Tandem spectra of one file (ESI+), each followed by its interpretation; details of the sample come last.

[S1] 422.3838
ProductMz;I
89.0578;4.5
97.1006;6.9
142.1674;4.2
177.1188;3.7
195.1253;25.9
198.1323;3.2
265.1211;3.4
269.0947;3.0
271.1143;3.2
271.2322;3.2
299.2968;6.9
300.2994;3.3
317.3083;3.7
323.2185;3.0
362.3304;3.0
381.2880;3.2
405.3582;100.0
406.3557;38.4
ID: C23H52NO5+; most likely C23H48O5 as [M+NH4]+. No structure assigned. This scan alone may not settle the call. (p = 0.70). Observed at 7.6 min.
Chance of each structure for C23H48O5 [M+NH4]+: 2-[2-[2-(2-pentadecoxyethoxy)ethoxy]ethoxy]ethanol, CCCCCCCCCCCCCCCOCCOCCOCCOCCO: 24%; something else: 76%
Peak assignments: 97.1006 = C7H13+; 405.3582 = C23H49O5+ loss of NH3

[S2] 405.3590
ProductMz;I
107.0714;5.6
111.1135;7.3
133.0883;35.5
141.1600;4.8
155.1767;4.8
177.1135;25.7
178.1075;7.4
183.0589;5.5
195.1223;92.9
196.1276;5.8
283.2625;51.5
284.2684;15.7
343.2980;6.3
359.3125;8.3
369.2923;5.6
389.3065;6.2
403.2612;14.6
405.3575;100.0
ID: The ion is C23H49O5+. This scan alone may not settle the call. Observed at 7.6 min.

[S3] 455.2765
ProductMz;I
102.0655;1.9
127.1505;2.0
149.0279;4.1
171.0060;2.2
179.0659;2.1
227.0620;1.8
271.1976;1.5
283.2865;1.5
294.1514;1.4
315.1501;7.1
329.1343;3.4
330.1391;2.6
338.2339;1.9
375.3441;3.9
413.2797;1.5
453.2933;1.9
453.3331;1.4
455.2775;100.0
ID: Tentative composition C26H40NaO5+. Another ion of the same compound would help confirm this. Observed at 7.6 min.

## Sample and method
Organism or sample type: Homo sapiens
Mass spectrometer: maXis
Preparation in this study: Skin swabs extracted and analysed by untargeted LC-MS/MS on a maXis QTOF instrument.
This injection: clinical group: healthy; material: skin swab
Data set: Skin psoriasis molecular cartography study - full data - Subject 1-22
